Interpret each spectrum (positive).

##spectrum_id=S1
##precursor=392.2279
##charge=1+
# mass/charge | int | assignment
76.9726 | 22 | 
88.1121 | 100 | 
97.0649 | 47 | C6H9O+
101.0598 | 36 | C5H9O2+
113.0596 | 42 | C6H9O2+
115.0755 | 39 | C6H11O2+
149.0233 | 34 | C8H5O3+
249.9851 | 28 | 
369.8989 | 21 | 
END
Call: Ion formula C18H34NO8+; adduct and structure open. A better scan would help confirm this. tR 0.6 min. CE 30.

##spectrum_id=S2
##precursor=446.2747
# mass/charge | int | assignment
59.0603 | 29 | 
88.1120 | 100 | C5H14N+
194.2261 | 26 | 
358.0345 | 30 | 
END
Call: Tentative composition C22H40NO8+. A better scan would help confirm this. The spectrum may be mixed. tR 0.6 min. CE 30.

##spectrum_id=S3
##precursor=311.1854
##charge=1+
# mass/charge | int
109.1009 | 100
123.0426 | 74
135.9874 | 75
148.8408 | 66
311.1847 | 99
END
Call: Tentative composition C17H27O5+. A better scan would help confirm this. The spectrum may be mixed. tR 0.6 min. CE 30.

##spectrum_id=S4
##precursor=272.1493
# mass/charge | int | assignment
87.0335 | 21 | 
111.0443 | 77 | C6H7O2+
167.1073 | 100 | C10H15O2+
209.1175 | 32 | C12H17O3+
219.1023 | 27 | 
255.1214 | 36 | C13H19O5+
END
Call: Tentative composition C13H22NO5+. tR 0.6 min. CE 30.

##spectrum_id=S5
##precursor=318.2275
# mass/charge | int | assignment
57.9602 | 20 | 
66.8898 | 22 | 
95.0858 | 25 | C7H11+
97.0649 | 88 | C6H9O+
99.0438 | 100 | C5H7O2+
101.0593 | 53 | C5H9O2+
113.0596 | 44 | C6H9O2+
115.0755 | 37 | C6H11O2+
123.0804 | 24 | C8H11O+
157.0853 | 39 | C8H13O3+
304.1462 | 23 | 
END
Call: Tentative composition C16H32NO5+. The spectrum may be mixed. tR 0.6 min. CE 30.

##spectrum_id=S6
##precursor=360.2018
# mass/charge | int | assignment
58.9081 | 36 | 
60.8909 | 35 | 
88.1122 | 100 | C5H14N+
94.1124 | 34 | 
113.0604 | 45 | C6H9O2+
241.1919 | 40 | 
END
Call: Tentative composition C17H30NO7+. A better scan would help confirm this. The spectrum may be mixed. tR 0.6 min. CE 30.

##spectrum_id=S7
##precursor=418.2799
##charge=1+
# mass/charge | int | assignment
88.1121 | 100 | C5H14N+
97.0649 | 46 | C6H9O+
109.0658 | 38 | 
109.0766 | 39 | 
END
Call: Tentative composition C21H40NO7+. A better scan would help confirm this. The spectrum may be mixed. tR 0.6 min. CE 30.

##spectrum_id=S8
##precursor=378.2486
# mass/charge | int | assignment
57.0335 | 71 | C3H5O+
60.0806 | 29 | C3H10N+
85.0651 | 26 | C5H9O+
97.0649 | 93 | C6H9O+
99.0440 | 100 | C5H7O2+
101.0599 | 51 | C5H9O2+
111.0805 | 42 | C7H11O+
113.0599 | 48 | C6H9O2+
115.0745 | 25 | C6H11O2+
133.0859 | 28 | C6H13O3+
299.7747 | 24 | 
327.1500 | 26 | 
338.7516 | 25 | 
END
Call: Tentative composition C18H36NO7+. The spectrum may be mixed. tR 0.6 min. CE 30.

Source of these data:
Source: Caenorhabditis elegans
Instrument: Thermo Orbitrap ID-X Tribrid
Study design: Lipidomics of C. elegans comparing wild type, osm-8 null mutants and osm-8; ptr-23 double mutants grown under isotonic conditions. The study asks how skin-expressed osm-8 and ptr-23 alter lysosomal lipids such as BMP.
Time: day 1 adult
Medium: NGM plates with OP50, 51 mM NaCl
Material: whole worms (day 1 adults)
Genotype: wild type
Method: positive mode lipidomics, C18
Data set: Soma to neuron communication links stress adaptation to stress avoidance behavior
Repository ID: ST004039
